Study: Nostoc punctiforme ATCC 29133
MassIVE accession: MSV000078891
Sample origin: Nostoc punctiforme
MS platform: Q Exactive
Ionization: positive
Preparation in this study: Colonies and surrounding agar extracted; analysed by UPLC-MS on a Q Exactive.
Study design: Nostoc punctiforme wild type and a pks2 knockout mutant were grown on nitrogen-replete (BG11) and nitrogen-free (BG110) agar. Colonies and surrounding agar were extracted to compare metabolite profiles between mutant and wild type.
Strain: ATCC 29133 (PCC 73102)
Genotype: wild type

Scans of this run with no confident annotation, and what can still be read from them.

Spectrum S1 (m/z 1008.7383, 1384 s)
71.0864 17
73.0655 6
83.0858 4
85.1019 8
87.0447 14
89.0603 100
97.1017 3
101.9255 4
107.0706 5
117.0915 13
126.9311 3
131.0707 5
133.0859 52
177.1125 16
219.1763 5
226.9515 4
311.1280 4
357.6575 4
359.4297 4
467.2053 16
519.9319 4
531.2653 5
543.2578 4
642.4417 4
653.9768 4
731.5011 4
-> By mass alone: 131.0707 C6H11O3+, 117.0915 C6H13O2+, 107.0706 C4H11O3+, 89.0603 C4H9O2+, 87.0447 C4H7O2+, 85.1019 C6H13+, 73.0655 C4H9O+, 71.0864 C5H11+.

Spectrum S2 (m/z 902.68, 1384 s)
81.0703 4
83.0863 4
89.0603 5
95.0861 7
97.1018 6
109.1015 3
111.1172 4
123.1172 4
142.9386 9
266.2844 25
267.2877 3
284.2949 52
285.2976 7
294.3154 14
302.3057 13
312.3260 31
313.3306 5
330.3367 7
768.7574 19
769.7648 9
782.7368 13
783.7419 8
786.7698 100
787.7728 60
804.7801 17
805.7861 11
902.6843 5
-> By mass alone: 97.1018 C7H13+, 95.0861 C7H11+, 89.0603 C4H9O2+.

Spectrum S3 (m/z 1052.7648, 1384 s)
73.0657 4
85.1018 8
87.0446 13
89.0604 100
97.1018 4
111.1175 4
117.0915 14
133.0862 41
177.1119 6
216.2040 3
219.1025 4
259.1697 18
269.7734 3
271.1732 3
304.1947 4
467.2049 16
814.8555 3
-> By mass alone: 133.0862 C6H13O3+, 117.0915 C6H13O2+, 89.0604 C4H9O2+, 87.0446 C4H7O2+, 85.1018 C6H13+.

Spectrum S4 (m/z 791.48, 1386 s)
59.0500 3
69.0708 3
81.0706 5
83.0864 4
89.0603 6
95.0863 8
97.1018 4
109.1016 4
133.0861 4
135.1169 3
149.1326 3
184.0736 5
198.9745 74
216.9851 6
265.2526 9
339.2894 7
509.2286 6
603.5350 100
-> By mass alone: 95.0863 C7H11+, 89.0603 C4H9O2+.

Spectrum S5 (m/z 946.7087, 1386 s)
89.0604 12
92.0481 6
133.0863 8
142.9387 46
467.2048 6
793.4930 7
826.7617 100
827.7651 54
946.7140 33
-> By mass alone: 133.0863 C6H13O3+, 89.0604 C4H9O2+.

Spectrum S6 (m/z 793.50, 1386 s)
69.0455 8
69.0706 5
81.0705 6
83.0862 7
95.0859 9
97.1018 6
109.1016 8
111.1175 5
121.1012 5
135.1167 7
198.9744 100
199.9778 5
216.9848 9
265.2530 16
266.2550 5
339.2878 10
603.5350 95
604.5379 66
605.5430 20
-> By mass alone: 135.1167 C10H15+, 111.1175 C8H15+, 109.1016 C8H13+, 97.1018 C7H13+, 95.0859 C7H11+, 83.0862 C6H11+, 81.0705 C6H9+, 69.0455 C3H5N2+.

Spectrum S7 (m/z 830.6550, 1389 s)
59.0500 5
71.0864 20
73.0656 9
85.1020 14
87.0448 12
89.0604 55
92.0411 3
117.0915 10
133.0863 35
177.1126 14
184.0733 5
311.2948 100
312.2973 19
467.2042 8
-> By mass alone: 133.0863 C6H13O3+, 117.0915 C6H13O2+, 89.0604 C4H9O2+, 87.0448 C4H7O2+, 85.1020 C6H13+, 73.0656 C4H9O+, 71.0864 C5H11+.

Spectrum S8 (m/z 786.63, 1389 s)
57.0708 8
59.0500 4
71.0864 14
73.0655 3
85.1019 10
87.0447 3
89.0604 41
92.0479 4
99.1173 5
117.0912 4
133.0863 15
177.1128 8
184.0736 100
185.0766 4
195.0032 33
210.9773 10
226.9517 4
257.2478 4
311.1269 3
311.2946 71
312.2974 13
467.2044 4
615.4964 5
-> By mass alone: 133.0863 C6H13O3+, 89.0604 C4H9O2+, 85.1019 C6H13+, 71.0864 C5H11+, 57.0708 C4H9+.

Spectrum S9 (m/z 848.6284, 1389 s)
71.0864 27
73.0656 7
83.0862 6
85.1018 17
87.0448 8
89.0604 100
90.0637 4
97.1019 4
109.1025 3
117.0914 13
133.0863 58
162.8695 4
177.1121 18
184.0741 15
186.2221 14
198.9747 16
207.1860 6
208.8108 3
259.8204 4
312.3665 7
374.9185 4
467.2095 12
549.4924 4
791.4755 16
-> By mass alone: 133.0863 C6H13O3+, 117.0914 C6H13O2+, 89.0604 C4H9O2+, 87.0448 C4H7O2+, 85.1018 C6H13+, 83.0862 C6H11+, 73.0656 C4H9O+, 71.0864 C5H11+.

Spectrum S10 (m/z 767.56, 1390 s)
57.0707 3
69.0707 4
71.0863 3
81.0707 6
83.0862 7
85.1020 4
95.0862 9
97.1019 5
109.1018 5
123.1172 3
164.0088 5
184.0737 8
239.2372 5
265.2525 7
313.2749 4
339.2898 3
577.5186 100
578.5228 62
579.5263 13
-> By mass alone: 109.1018 C8H13+, 95.0862 C7H11+, 83.0862 C6H11+, 81.0707 C6H9+.

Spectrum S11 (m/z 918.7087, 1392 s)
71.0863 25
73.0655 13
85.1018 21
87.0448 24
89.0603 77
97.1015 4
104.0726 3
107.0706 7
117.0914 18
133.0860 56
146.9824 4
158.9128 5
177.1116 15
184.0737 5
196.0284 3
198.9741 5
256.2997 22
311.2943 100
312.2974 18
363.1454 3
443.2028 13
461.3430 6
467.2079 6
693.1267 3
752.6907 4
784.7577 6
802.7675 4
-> By mass alone: 117.0914 C6H13O2+, 107.0706 C4H11O3+, 89.0603 C4H9O2+, 87.0448 C4H7O2+, 85.1018 C6H13+, 73.0655 C4H9O+, 71.0863 C5H11+.

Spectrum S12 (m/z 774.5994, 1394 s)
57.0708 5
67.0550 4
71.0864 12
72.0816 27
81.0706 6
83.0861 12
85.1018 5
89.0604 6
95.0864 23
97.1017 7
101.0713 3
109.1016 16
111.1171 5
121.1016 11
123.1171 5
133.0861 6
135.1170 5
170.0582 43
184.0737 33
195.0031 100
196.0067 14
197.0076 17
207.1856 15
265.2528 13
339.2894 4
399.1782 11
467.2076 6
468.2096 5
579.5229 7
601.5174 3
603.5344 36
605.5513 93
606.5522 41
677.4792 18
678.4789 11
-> By mass alone: 123.1171 C9H15+, 121.1016 C9H13+, 109.1016 C8H13+, 97.1017 C7H13+, 95.0864 C7H11+, 89.0604 C4H9O2+, 83.0861 C6H11+, 81.0706 C6H9+, 72.0816 C4H10N+, 71.0864 C5H11+.

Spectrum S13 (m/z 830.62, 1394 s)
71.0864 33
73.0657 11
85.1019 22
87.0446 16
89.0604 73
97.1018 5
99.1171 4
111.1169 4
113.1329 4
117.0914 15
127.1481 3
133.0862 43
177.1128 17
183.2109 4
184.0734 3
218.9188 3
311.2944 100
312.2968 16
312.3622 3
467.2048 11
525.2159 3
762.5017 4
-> By mass alone: 133.0862 C6H13O3+, 117.0914 C6H13O2+, 89.0604 C4H9O2+, 87.0446 C4H7O2+, 85.1019 C6H13+, 73.0657 C4H9O+, 71.0864 C5H11+.

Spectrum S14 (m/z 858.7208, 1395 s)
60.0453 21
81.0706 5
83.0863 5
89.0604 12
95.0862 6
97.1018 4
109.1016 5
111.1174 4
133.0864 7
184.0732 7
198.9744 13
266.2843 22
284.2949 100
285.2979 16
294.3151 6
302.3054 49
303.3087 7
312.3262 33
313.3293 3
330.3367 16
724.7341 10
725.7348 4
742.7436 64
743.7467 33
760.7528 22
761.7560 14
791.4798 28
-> By mass alone: 133.0864 C6H13O3+, 95.0862 C7H11+, 89.0604 C4H9O2+, 83.0863 C6H11+, 60.0453 C2H6NO+.

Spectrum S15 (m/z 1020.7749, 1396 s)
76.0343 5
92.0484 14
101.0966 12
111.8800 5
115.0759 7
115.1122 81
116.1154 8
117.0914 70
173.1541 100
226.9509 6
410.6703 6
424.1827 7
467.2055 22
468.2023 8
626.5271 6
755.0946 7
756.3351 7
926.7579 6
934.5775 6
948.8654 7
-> By mass alone: 173.1541 C10H21O2+, 117.0914 C6H13O2+, 115.1122 C7H15O+, 115.0759 C6H11O2+, 101.0966 C6H13O+.

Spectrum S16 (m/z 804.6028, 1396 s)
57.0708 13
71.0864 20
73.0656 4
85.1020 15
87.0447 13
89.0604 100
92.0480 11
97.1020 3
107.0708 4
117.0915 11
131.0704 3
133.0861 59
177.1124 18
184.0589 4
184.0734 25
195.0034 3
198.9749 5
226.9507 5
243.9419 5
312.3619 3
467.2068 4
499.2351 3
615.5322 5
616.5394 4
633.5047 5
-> By mass alone: 133.0861 C6H13O3+, 117.0915 C6H13O2+, 89.0604 C4H9O2+, 87.0447 C4H7O2+, 85.1020 C6H13+, 71.0864 C5H11+, 57.0708 C4H9+.
